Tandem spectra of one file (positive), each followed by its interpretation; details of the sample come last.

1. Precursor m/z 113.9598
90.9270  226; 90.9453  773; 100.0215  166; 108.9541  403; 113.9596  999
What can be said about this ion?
Reads as inorganic or metal-containing ion. This scan alone may not settle the call. Retention time: 1.2 min.

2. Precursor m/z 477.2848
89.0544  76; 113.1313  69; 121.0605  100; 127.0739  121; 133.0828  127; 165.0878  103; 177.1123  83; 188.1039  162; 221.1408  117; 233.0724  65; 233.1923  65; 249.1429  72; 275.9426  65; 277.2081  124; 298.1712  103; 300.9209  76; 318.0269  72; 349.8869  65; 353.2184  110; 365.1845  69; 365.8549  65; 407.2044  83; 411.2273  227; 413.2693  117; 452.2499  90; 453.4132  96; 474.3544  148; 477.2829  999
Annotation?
Losses from the precursor: CH2O2 + H2O to 413.2693. Fragments with one fitting formula: 113.1313 C8H17+. Retention time: 8.5 min.

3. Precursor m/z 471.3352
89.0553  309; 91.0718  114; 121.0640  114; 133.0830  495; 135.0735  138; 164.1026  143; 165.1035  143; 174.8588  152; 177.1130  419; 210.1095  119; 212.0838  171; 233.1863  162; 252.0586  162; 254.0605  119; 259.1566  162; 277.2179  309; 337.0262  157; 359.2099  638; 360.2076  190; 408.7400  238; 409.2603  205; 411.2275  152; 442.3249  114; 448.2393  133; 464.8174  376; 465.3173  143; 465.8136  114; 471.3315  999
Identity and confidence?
Ion formula probably C26H47O7+. This scan alone may not settle the call. Retention time: 11.1 min.

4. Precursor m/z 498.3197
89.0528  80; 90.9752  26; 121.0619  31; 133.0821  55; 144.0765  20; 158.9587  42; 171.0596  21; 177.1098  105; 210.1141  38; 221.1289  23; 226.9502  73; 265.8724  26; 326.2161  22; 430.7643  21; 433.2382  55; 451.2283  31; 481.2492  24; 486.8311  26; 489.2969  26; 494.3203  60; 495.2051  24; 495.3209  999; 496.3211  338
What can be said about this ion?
Ion formula probably C23H49NO8P+. The call may need more than this one scan. Much of the strong signal is not assigned to this ion. Retention time: 14.2 min.

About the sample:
Organism or sample type: Citrus sinensis
Acquired on: maXis 4G
Material: leaf
Extract: ethanol (100%)
Title: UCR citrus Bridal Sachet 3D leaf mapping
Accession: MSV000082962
